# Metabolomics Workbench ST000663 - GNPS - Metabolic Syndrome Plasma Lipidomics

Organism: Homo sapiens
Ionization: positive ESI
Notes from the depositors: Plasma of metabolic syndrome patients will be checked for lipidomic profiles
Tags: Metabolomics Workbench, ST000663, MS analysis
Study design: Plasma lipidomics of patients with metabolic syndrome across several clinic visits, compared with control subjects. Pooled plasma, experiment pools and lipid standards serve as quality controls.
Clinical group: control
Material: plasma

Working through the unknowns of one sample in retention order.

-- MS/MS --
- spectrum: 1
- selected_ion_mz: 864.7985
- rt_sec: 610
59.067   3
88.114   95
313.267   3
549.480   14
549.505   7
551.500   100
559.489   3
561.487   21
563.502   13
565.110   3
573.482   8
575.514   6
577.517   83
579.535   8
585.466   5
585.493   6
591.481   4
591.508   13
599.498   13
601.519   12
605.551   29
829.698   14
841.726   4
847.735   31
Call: Ion formula C54H106NO6+; adduct and structure open. A better scan would help confirm this.

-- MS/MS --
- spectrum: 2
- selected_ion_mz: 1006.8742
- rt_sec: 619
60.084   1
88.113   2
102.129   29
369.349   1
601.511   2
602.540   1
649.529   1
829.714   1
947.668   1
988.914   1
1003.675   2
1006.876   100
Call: Ion formula C65H116NO6+; adduct and structure open. A better scan would help confirm this.
Peaks:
1006.876 C65H116NO6+ precursor
102.129 C6H16N+
88.113 C5H14N+

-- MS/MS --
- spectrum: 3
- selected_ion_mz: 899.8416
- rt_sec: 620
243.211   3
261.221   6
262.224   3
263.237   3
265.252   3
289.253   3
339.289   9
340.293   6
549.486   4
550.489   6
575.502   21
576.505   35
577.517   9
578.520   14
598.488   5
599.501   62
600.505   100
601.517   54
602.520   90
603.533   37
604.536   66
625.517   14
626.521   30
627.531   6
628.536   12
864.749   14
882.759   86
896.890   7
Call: Ion formula probably C59H111O5+. Another ion of the same compound would help confirm this. Much of the strong signal is not assigned to this ion.

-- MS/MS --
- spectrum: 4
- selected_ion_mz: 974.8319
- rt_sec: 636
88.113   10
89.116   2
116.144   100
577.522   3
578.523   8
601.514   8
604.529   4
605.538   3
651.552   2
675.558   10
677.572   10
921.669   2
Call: Ion formula probably C58H113NNaO8+. Another ion of the same compound would help confirm this.
Peaks:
116.144 C7H18N+
88.113 C5H14N+

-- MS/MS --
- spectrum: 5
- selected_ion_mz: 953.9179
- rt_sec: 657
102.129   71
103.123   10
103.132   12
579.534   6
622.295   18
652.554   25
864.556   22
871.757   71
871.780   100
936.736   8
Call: Ion formula probably C59H121N2O6+. Another ion of the same compound would help confirm this.

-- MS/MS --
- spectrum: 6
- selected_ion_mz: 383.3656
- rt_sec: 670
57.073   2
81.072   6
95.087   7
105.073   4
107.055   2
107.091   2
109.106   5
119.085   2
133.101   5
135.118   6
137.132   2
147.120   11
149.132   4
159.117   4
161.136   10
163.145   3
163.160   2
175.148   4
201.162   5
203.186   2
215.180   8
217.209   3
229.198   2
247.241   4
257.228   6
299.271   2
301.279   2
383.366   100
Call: Ion formula C28H47+; adduct and structure open. A better scan would help confirm this.

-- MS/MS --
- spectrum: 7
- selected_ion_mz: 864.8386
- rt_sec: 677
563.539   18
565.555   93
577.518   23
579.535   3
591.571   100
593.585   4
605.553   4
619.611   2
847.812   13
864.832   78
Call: No confident formula. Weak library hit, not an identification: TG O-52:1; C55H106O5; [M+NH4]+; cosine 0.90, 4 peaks.

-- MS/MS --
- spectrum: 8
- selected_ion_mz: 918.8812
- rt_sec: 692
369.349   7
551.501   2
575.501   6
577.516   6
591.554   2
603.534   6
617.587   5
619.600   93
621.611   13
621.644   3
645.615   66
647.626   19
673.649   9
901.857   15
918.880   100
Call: Mass differences fit NH3 to 901.857. No confident formula. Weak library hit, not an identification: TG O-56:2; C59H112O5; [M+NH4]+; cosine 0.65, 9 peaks.

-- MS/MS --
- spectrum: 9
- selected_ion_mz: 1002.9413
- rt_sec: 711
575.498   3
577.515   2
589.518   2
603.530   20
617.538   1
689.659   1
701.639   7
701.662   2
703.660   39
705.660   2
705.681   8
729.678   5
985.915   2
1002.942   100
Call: Ion C64H124NO6+, likely [M+NH4]+ of C64H120O6; structure open. A better scan would help confirm this.
Peaks:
1002.942 C64H124NO6+ precursor
985.915 C64H121O6+ loss of NH3
729.678 C48H89O4+
703.660 C46H87O4+
589.518 C38H69O4+

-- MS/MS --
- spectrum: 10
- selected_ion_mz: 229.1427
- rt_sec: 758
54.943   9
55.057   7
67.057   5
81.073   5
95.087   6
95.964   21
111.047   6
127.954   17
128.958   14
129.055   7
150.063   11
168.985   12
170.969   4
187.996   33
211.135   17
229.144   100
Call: Ion formula probably C12H21O4+. The call may need more than this one scan.

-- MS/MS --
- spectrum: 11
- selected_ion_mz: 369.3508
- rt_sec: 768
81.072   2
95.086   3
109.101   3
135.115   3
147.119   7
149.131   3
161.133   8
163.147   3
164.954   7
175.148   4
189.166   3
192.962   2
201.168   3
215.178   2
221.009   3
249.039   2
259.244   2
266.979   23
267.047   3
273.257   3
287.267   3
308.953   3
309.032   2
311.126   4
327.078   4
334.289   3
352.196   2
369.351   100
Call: Ion formula probably C27H45+. Possibly formed in the source.

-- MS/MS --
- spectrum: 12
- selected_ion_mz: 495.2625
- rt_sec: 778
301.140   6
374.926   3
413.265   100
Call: Ion formula probably C30H40O4P+. Possibly formed in the source.

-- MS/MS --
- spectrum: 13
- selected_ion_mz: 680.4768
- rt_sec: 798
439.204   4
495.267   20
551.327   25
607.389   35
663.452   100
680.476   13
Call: [M+NH4]+ of C42H63O4P; probably Tris(2,4-di-tert-butylphenyl)phosphate, CC(C)(C)c1ccc(OP(=O)(Oc2ccc(C(C)(C)C)cc2C(C)(C)C)Oc2ccc(C(C)(C)C)cc2C(C)(C)C)c(C(C)(C)C)c1 or a near isomer.
Peaks:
680.476 C42H67NO4P+ precursor
663.452 C42H64O4P+ loss of NH3
551.327 C34H48O4P+
495.267 C30H40O4P+
439.204 C26H32O4P+
Candidates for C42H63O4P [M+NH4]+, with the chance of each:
Tris(2,4-di-tert-butylphenyl)phosphate, CC(C)(C)c1ccc(OP(=O)(Oc2ccc(C(C)(C)C)cc2C(C)(C)C)Oc2ccc(C(C)(C)C)cc2C(C)(C)C)c(C(C)(C)C)c1 36%
tris(3,5-ditert-butylphenyl) phosphate, CC(C)(C)c1cc(OP(=O)(Oc2cc(C(C)(C)C)cc(C(C)(C)C)c2)Oc2cc(C(C)(C)C)cc(C(C)(C)C)c2)cc(C(C)(C)C)c1 4%
not listed 60%

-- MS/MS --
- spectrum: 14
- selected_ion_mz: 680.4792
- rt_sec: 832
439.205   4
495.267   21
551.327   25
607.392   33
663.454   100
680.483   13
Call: [M+NH4]+ of C42H63O4P; probably Tris(2,4-di-tert-butylphenyl)phosphate, CC(C)(C)c1ccc(OP(=O)(Oc2ccc(C(C)(C)C)cc2C(C)(C)C)Oc2ccc(C(C)(C)C)cc2C(C)(C)C)c(C(C)(C)C)c1 or a near isomer.
Peaks:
680.483 C42H67NO4P+ precursor
663.454 C42H64O4P+ loss of NH3
607.392 C38H56O4P+ loss of C4H11N
551.327 C34H48O4P+
495.267 C30H40O4P+
Candidates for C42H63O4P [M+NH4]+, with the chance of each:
Tris(2,4-di-tert-butylphenyl)phosphate, CC(C)(C)c1ccc(OP(=O)(Oc2ccc(C(C)(C)C)cc2C(C)(C)C)Oc2ccc(C(C)(C)C)cc2C(C)(C)C)c(C(C)(C)C)c1 36%
tris(3,5-ditert-butylphenyl) phosphate, CC(C)(C)c1cc(OP(=O)(Oc2cc(C(C)(C)C)cc(C(C)(C)C)c2)Oc2cc(C(C)(C)C)cc(C(C)(C)C)c2)cc(C(C)(C)C)c1 4%
not listed 60%

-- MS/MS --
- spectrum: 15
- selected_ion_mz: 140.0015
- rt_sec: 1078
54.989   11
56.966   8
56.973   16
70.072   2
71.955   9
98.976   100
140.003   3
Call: Likely inorganic or metal-containing ion.
